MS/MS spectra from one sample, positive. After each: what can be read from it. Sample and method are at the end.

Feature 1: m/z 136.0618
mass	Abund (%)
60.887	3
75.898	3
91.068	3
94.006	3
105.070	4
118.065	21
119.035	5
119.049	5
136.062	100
Tentative composition C5H6N5+. RT 6.7 min.

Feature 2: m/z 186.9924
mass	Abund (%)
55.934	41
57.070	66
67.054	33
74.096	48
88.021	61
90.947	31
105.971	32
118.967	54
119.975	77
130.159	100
Likely inorganic or metal-containing ion. This scan alone may not settle the call. Confidence 0.78. RT 5.3 min.

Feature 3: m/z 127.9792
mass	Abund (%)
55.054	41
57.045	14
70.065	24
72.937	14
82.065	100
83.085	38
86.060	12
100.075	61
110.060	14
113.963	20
No annotation. RT 5.5 min.

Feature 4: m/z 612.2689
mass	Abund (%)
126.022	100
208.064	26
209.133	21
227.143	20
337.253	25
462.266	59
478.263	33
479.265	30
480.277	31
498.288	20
Likely formula C26H43NO10S2 ([M+NH4]+, ion C26H47N2O10S2+). The selected precursor is its M+1 isotope peak. Confidence 0.75. RT 6.0 min.

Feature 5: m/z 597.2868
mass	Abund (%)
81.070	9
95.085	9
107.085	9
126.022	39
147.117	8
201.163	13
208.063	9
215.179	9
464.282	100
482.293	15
Ion formula C26H49N2O9S2+; adduct and structure open. RT 6.2 min.

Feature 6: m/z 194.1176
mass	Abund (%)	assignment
58.065	19	C3H8N+ loss of C8H8O2
59.049	8	C3H7O+ loss of C8H9NO
89.086	5
101.884	5
107.049	20	C7H7O+ loss of C4H9NO
135.044	100	C8H7O2+ loss of C3H9N
148.112	10	C10H14N+ loss of CH2O2
149.060	17	C9H9O2+ loss of C2H7N
194.118	91	precursor
[M]+ of C11H16NO2; best candidate, uncertain: (4-carboxyphenyl)methyl-trimethylazanium, C[N+](C)(C)Cc1ccc(C(=O)O)cc1. Confidence 0.55. RT 6.5 min.
Candidates for C11H16NO2 [M]+, with the chance of each: (4-carboxyphenyl)methyl-trimethylazanium, C[N+](C)(C)Cc1ccc(C(=O)O)cc1 (0.55); (3-carboxyphenyl)methyl-trimethylazanium, C[N+](C)(C)Cc1cccc(C(=O)O)c1 (0.06); not listed (0.39)

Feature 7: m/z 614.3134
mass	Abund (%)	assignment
107.086	26	C8H11+
126.022	100	C2H8NO3S+
338.256	22	C19H34N2O3+•
462.266	49
463.272	64	C23H43O7S+ loss of C3H9N3O2S
464.281	78
480.277	27
481.281	21
482.294	32
499.287	31	C22H47N2O6S2+ loss of C4H5NO3
Tentative composition C26H52N3O9S2+. This ion alone may not settle the call. Confidence 0.90. RT 6.4 min.

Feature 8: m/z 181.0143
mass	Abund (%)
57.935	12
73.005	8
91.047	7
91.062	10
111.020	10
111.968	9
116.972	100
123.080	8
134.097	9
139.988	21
Likely inorganic or metal-containing ion. Confidence 0.80. RT 6.9 min.

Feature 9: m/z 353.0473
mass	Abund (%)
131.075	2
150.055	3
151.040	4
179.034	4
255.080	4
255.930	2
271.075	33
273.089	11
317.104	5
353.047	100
Tentative formulas, best first: C11H17N2O7S2+ (score 0.11, explains 52%). RT 5.1 min.

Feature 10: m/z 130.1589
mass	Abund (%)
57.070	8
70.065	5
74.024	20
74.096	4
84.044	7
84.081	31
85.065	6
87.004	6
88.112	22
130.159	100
Ion formula C8H20N+; adduct and structure open. Possibly formed in the source. RT 6.1 min.

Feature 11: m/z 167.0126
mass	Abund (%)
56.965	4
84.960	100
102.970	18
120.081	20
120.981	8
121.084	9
Reads as calcium adduct ion (CaC5H7N2O2+). Confidence 0.86. RT 5.7 min.

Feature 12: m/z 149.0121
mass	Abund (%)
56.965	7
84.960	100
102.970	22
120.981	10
Reads as calcium adduct ion (CaC3H9O4+). Confidence 0.72. RT 5.3 min.

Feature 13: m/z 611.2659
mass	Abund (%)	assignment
126.022	100	C2H8NO3S+
208.064	24	C7H14NO4S+
227.143	20	C16H19O+
235.148	17
317.226	26
335.236	59
460.250	46
478.261	98
496.270	28
514.283	59	C26H44NO7S+ loss of H3NO3S
Likely formula C26H43NO10S2 ([M+NH4]+, ion C26H47N2O10S2+). Confidence 0.85. RT 5.3 min.
Candidates for C26H43NO10S2 [M+NH4]+, with the chance of each: CC(CCC(=O)NCCS(=O)(=O)O)C1CCC2C3C(=O)CC4CC(OS(=O)(=O)O)CCC4(C)C3CC(O)C12C (in silico) (0.06); CC(CCC(=O)NCCS(=O)(=O)O)C1CCC2C3C(OS(=O)(=O)O)CC4CC(=O)CCC4(C)C3CC(O)C12C (in silico) (0.04); not listed (0.90)

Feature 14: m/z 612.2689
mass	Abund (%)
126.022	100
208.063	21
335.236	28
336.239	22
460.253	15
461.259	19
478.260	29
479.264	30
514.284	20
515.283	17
Likely formula C26H43NO10S2 ([M+NH4]+, ion C26H47N2O10S2+). The selected precursor is its M+1 isotope peak. Confidence 0.73. RT 5.2 min.

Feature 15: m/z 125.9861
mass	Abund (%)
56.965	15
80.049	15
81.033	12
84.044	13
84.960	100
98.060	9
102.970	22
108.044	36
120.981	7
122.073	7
Reads as calcium adduct ion (CaC3H4NO2+). Confidence 0.65. RT 6.2 min.

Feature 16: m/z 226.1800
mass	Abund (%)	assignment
55.054	28	C4H7+ loss of C9H17NO2
81.070	31	C6H9+ loss of C7H15NO2
83.086	29	C6H11+ loss of C7H13NO2
95.085	19	C7H11+ loss of C6H13NO2
116.972	39
117.979	58
161.969	44
163.148	26	C12H19+ loss of CH5NO2
180.174	44	C12H22N+ loss of CH2O2
226.180	100	precursor
Tentative composition C13H24NO2+. Confidence 0.81. RT 6.5 min.
Candidates for C13H25NO3 [M+H-H2O]+, with the chance of each: 13-amino-13-oxotridecanoic acid, NC(=O)CCCCCCCCCCCC(=O)O (in silico) (0.11); not listed (0.89)

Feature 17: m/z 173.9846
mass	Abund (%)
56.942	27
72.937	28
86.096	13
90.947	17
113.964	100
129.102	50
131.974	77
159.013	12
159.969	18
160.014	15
Reads as iron adduct ion (FeC4H8NO3+). Confidence 0.97. RT 5.2 min.

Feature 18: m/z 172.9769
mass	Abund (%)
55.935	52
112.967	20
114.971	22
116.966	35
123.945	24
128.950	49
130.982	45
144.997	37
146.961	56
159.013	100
Likely inorganic or metal-containing ion. Confidence 0.80. RT 5.4 min.

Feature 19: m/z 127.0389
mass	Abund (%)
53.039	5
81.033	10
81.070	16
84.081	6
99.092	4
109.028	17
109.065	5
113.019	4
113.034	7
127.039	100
Neutral losses: H2O to 109.028, CH2O2 to 81.033, C2H2O3 to 53.039. Fragments with one fitting formula: 113.034 C4H5N2O2+, 109.028 C6H5O2+, 81.033 C5H5O+, 53.039 C4H5+. RT 5.0 min.

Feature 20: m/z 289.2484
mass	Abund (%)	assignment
55.054	4	C4H7+
81.070	7	C6H9+
83.085	5	C6H11+
121.101	5	C9H13+ loss of C6H20N2O3
163.148	7	C12H19+ loss of C3H14N2O3
180.174	12	C12H22N+ loss of C3H11NO3
181.159	6	C12H21O+ loss of C3H12N2O2
226.180	100	C13H24NO2+ loss of C2H9NO
244.190	10	C13H26NO3+ loss of C2H7N
Tentative composition C15H33N2O3+. Confidence 0.61. RT 6.5 min.

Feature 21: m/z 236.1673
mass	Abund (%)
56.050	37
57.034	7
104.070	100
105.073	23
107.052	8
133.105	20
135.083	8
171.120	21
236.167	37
Tentative formulas, best first: C11H26NO2S+ (score 0.76, explains 86%). The first would be C11H25NO2S as [M+H]+. Assuming C11H26NO2S+: peaks explained: 171.120 C10H19S+, 135.083 C6H15OS+, 133.105 C7H17S+, 107.052 C4H11OS+, 104.070 C4H10NO2+, 57.034 C3H5O+, 56.050 C3H6N+. RT 5.9 min.

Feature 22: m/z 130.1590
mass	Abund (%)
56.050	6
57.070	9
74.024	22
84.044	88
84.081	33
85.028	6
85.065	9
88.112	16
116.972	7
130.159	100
Ion formula C8H20N+; adduct and structure open. RT 5.1 min.

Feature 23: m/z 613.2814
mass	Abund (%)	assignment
126.022	77	C2H8NO3S+
159.117	16	C12H15+
209.132	24
227.143	16	C16H19O+
319.241	22
337.252	38
462.266	100
480.277	55
498.288	40
516.299	16	C26H46NO7S+ loss of H3NO3S
Ion formula C26H49N2O10S2+; adduct and structure open. Likely class: Steroids and steroid derivatives. Confidence 0.97. RT 5.6 min.

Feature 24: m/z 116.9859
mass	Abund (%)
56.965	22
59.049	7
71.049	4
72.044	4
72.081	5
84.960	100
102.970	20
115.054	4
Likely inorganic or metal-containing ion. Confidence 0.80. RT 5.1 min.

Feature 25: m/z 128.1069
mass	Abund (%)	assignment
55.054	57	C4H7+ loss of C3H7NO
57.045	16
70.065	14	C4H8N+ loss of C3H6O
72.937	13
82.065	90	C5H8N+ loss of C2H6O
83.049	9	C5H7O+ loss of C2H7N
83.085	100	C6H11+ loss of CH3NO
100.076	50	C5H10NO+ loss of C2H4
113.964	12
128.107	64	precursor
[M+H]+ of C7H13NO; best candidate, uncertain: N-Cyclohexylformamide, O=CNC1CCCCC1. Confidence 0.55. RT 5.3 min.
Candidates for C7H13NO [M+H]+, with the chance of each: N-Cyclohexylformamide, O=CNC1CCCCC1 (0.55); not listed (0.45)

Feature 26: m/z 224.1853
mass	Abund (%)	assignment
58.065	21
59.049	12	C3H7O+ loss of C7H19NO3
60.081	11
73.065	41	C4H9O+ loss of C6H17NO3
79.054	28	C6H7+ loss of C4H19NO4
93.070	100	C7H9+ loss of C3H17NO4
95.049	17	C6H7O+ loss of C4H19NO3
119.049	9
121.065	30
165.054	50
Tentative composition C10H26NO4+. Confidence 0.65. RT 5.6 min.

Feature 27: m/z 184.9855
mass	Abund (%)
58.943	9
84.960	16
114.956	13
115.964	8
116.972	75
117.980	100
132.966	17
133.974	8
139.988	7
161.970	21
Likely inorganic or metal-containing ion. Confidence 0.80. RT 6.4 min.

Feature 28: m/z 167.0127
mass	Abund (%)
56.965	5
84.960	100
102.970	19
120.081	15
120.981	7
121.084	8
Reads as calcium adduct ion (CaC5H7N2O2+). Confidence 0.86. RT 6.1 min.

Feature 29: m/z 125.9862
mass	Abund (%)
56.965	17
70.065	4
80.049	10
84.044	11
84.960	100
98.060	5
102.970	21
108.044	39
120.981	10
Reads as calcium adduct ion (CaC3H4NO2+). Confidence 0.65. RT 5.4 min.

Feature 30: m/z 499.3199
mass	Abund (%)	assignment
79.054	9	C6H7+
81.070	12	C6H9+
91.061	11
95.086	11	C7H11+
105.070	9	C8H9+
126.022	46	C2H8NO3S+
135.117	12	C10H15+
201.165	9
339.270	12
464.283	100	C26H42NO4S+ loss of H2O + NH3
Tentative composition C26H47N2O5S+. Confidence 0.65. RT 6.4 min.
Candidates, with the chance of each: CC(CCC(=O)NCCS(=O)(=O)O)C1CCC2C3CC=C4CC(O)CCC4(C)C3CCC12C as [M+NH4]+ (0.09); CC(CCC(=O)NCCS(=O)(=O)O)C1CCC2C3C(O)CC4CC=CCC4(C)C3CCC12C as [M+NH4]+ (in silico) (0.03); CC(CCC(=O)NCCS(=O)(=O)O)C1CCC2C3C(O)CC4CC(N)CCC4(C)C3CCC12C as [M+H]+ (0.03); not listed (0.85)

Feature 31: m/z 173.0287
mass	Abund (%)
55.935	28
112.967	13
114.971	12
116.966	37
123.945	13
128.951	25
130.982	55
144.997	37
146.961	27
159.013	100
Likely inorganic or metal-containing ion. Confidence 0.80. RT 5.3 min.

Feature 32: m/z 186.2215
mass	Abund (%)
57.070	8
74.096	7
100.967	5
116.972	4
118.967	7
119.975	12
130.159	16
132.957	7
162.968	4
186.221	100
Ion formula C12H28N+; adduct and structure open. RT 6.3 min.

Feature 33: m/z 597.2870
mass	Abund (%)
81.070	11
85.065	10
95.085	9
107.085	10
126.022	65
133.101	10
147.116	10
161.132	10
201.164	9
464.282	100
Ion formula C26H49N2O9S2+; adduct and structure open. RT 5.6 min.

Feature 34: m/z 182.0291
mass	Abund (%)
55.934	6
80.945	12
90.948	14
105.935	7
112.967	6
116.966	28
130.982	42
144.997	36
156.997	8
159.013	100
Likely inorganic or metal-containing ion. Confidence 0.80. RT 5.4 min.

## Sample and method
Mass spectrometer: Q Exactive
Run type: blank
Project: BAAT knockout mouse metabolome
